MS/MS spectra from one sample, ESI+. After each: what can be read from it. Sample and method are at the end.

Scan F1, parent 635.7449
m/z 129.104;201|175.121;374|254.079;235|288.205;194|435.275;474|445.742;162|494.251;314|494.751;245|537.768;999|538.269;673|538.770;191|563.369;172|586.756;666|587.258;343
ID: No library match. No confident formula. Mass differences fit H3PO4 to 537.768. Small ions: 129.104 C6H13N2O+. RT = 3.2 min

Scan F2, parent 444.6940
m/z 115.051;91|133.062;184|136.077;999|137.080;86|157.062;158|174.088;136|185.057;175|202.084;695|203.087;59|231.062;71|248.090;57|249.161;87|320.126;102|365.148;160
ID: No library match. No confident formula. Small ions: 136.077 C8H10NO+. Often a marker: 136.077 (tyrosine immonium); isomers are possible. RT = 3.1 min

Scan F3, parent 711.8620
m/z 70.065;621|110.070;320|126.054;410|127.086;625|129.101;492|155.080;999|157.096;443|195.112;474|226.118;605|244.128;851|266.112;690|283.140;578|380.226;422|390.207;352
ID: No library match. No confident formula. Small ions: 70.065 C4H8N+. Often a marker: 70.065 (proline immonium); isomers are possible. RT = 2.8 min

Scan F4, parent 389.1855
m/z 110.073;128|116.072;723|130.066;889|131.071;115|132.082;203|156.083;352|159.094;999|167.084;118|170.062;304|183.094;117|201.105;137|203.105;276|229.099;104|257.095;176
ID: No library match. No confident formula. Small ions: 132.082 C9H10N+, 130.066 C9H8N+, 116.072 C5H10NO2+. Often a marker: 130.066 (indole methylene); isomers are possible. RT = 3.0 min

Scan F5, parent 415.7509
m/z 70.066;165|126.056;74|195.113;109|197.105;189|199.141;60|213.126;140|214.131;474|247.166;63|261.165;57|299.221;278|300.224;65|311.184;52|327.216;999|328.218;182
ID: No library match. No confident formula. Small ions: 126.056 C6H8NO2+, 70.066 C4H8N+. Often a marker: 70.066 (proline immonium); isomers are possible. RT = 3.2 min

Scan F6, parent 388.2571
m/z 84.083;149|86.097;184|89.060;999 "C4H9O2+"|110.072;135|120.082;773|129.103;322|133.086;468 "C6H13O3+"|136.076;177|175.118;250|177.114;272 "C8H17O4+"|231.116;110|240.098;199|249.124;96|270.197;191
ID: Best ion formula, uncertain: C16H38NO9+. This spectrum alone may not be enough to confirm it. RT = 3.1 min

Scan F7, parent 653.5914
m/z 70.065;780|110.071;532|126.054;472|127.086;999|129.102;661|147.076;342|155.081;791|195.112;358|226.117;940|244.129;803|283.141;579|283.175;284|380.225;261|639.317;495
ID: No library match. No confident formula. Small ions: 147.076 C5H11N2O3+, 70.065 C4H8N+. Often a marker: 70.065 (proline immonium); isomers are possible. RT = 2.8 min

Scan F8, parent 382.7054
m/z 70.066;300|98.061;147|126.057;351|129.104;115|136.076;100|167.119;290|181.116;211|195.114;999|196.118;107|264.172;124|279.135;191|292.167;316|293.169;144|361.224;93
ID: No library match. No confident formula. Small ions: 167.119 C9H15N2O+, 129.104 C6H13N2O+, 98.061 C5H8NO+, 70.066 C4H8N+. Often a marker: 70.066 (proline immonium); isomers are possible. RT = 3.2 min

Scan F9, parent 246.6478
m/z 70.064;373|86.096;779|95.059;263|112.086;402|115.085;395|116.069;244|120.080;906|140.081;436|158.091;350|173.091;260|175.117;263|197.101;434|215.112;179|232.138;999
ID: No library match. No confident formula. RT = 2.9 min

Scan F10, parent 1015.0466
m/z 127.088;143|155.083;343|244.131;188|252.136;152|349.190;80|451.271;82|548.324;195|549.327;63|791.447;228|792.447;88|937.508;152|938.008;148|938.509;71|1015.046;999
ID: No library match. No confident formula. Small ions: 127.088 C6H11N2O+. RT = 3.1 min

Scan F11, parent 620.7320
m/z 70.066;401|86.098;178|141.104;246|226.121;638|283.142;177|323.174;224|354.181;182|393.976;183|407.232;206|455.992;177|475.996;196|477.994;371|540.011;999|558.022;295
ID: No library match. No confident formula. Small ions: 141.104 C7H13N2O+, 86.098 C5H12N+, 70.066 C4H8N+. Often a marker: 86.098 (leucine or isoleucine immonium), 70.066 (proline immonium); isomers are possible. RT = 3.1 min

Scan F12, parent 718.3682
m/z 167.083;579 "C8H11N2O2+"|185.094;604 "C11H11N3+•"|238.157;235 "C12H20N3O2+"|266.152;852|284.163;818|365.149;491|383.159;607|397.248;338|464.218;364 "C21H30N5O7+"|482.228;999|483.232;267|500.238;391|502.292;578|613.323;323 "C27H45N6O10+"
ID: Best ion formula, uncertain: C30H52N7O13+. A better scan would help confirm this. RT = 3.0 min

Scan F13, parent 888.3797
m/z 136.077;198 "C8H10NO+"|202.084;609|248.089;133|277.157;127 "C15H21N2O3+"|279.098;96|365.149;999|366.151;205|411.154;196|433.211;95|478.232;425|479.235;105|524.238;129|641.298;164|888.380;272 "precursor"
ID: Ion C39H54N9O15+, likely [M+H]+ of C39H53N9O15; structure open. RT = 3.2 min.
Structure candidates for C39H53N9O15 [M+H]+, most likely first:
  CC(C)CC(NC(=O)C(Cc1ccc(O)cc1)NC(=O)C(CC(N)=O)NC(=O)C(N)CO)C(=O)NC(Cc1ccc(O)cc1)C(=O)NC(CC(=O)O)C(=O)NC(CC(N)=O)C(=O)O (in silico): 15%
  other: 85%

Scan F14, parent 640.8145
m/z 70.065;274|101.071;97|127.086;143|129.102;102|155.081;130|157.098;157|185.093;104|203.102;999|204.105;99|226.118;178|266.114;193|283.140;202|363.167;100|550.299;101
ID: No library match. No confident formula. Small ions: 101.071 C4H9N2O+, 70.065 C4H8N+. Often a marker: 70.065 (proline immonium); isomers are possible. RT = 2.9 min

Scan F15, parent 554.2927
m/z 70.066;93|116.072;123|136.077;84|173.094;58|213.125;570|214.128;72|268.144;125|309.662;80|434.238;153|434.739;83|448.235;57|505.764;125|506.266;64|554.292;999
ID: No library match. No confident formula. Small ions: 136.077 C8H10NO+, 116.072 C5H10NO2+, 70.066 C4H8N+. Often a marker: 70.066 (proline immonium); isomers are possible. RT = 3.0 min

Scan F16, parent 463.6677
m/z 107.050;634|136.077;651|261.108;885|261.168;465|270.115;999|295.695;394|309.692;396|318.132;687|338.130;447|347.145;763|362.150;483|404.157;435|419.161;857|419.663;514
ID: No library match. No confident formula. Small ions: 136.077 C8H10NO+, 107.050 C7H7O+. Often a marker: 136.077 (tyrosine immonium); isomers are possible. RT = 3.1 min

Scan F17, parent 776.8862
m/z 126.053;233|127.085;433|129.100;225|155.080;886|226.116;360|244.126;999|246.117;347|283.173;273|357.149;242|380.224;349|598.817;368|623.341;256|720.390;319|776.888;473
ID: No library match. No confident formula. RT = 2.8 min

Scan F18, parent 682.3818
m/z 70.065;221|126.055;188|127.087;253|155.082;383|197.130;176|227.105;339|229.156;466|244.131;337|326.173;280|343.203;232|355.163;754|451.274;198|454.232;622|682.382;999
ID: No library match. No confident formula. Small ions: 70.065 C4H8N+. Often a marker: 70.065 (proline immonium); isomers are possible. RT = 3.2 min

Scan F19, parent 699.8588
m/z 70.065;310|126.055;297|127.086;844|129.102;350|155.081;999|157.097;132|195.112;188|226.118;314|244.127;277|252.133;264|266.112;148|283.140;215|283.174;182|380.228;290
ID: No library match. No confident formula. Small ions: 70.065 C4H8N+. Often a marker: 70.065 (proline immonium); isomers are possible. RT = 2.8 min

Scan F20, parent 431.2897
m/z 72.081;88 "C4H10N+"|86.097;512 "C5H12N+"|87.101;29|110.071;48 "C5H8N3+"|120.082;19|129.105;29|136.076;24|157.172;21|185.167;999 "C10H21N2O+"|186.169;101|201.125;20|213.161;391 "C11H21N2O2+"|214.165;71|219.135;196 "C9H19N2O4+"
ID: Ion C20H39N4O6+, likely [M+H]+ of C20H38N4O6; structure open. RT = 3.2 min

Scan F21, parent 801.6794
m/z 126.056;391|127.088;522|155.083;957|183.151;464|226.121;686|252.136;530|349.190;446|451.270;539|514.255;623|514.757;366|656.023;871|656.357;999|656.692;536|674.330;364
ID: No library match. No confident formula. Small ions: 127.088 C6H11N2O+, 126.056 C6H8NO2+. RT = 3.1 min

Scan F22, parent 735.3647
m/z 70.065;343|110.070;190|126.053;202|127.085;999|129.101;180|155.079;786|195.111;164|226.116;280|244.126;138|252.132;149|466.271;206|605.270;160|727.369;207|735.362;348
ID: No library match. No confident formula. Small ions: 70.065 C4H8N+. Often a marker: 70.065 (proline immonium); isomers are possible. RT = 2.8 min

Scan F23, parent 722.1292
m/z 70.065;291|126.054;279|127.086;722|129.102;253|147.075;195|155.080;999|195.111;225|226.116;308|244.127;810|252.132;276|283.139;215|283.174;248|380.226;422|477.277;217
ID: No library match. No confident formula. Small ions: 70.065 C4H8N+. Often a marker: 70.065 (proline immonium); isomers are possible. RT = 2.9 min

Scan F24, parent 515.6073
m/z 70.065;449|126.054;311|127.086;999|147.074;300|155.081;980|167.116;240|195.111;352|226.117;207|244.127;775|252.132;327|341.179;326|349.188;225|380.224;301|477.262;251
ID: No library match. No confident formula. Small ions: 70.065 C4H8N+. Often a marker: 70.065 (proline immonium); isomers are possible. RT = 2.9 min

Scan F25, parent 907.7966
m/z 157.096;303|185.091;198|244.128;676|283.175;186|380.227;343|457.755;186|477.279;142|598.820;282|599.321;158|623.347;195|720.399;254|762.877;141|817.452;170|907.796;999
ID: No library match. No confident formula. RT = 2.9 min

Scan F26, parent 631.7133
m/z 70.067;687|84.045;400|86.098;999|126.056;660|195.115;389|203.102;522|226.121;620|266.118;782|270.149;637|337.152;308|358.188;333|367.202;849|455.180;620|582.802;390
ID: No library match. No confident formula. Small ions: 126.056 C6H8NO2+, 84.045 C4H6NO+. Often a marker: 84.045 (glutamate or glutamine fragment); isomers are possible. RT = 3.1 min

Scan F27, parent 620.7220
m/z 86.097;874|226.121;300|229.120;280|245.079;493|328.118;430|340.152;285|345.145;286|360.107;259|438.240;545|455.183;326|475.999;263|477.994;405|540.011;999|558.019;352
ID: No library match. No confident formula. Small ions: 86.097 C5H12N+. Often a marker: 86.097 (leucine or isoleucine immonium); isomers are possible. RT = 3.1 min

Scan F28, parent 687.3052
m/z 86.097;54 "C5H12N+"|133.062;162 "C4H9N2O3+"|136.077;999 "C8H10NO+"|137.080;112|231.063;74|248.090;227|249.162;759 "C14H21N2O2+"|250.166;119|251.105;143|277.158;453|278.161;86|279.101;260|411.155;209|687.302;60 "precursor"
ID: Best ion formula, uncertain: C32H43N6O11+. A better scan would help confirm this. RT = 3.0 min.
Structure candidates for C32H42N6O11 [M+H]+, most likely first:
  CC(C)CC(NC(=O)C(N)Cc1ccc(O)cc1)C(=O)NC(Cc1ccc(O)cc1)C(=O)NC(CC(=O)O)C(=O)NC(CC(N)=O)C(=O)O: 19%
  other: 81%

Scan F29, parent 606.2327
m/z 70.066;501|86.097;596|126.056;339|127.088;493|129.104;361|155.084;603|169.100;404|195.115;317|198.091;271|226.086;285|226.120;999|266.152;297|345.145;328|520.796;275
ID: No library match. No confident formula. Small ions: 127.088 C6H11N2O+, 126.056 C6H8NO2+, 86.097 C5H12N+, 70.066 C4H8N+. Often a marker: 86.097 (leucine or isoleucine immonium), 70.066 (proline immonium); isomers are possible. RT = 3.1 min

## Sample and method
Species: Homo sapiens
MS platform: maXis
Study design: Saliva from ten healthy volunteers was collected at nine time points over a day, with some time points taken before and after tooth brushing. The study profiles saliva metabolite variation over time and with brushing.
Material: saliva
Time: time point 9
Extract: methanol
Data set: SEED - Saliva Metabolomics
Repository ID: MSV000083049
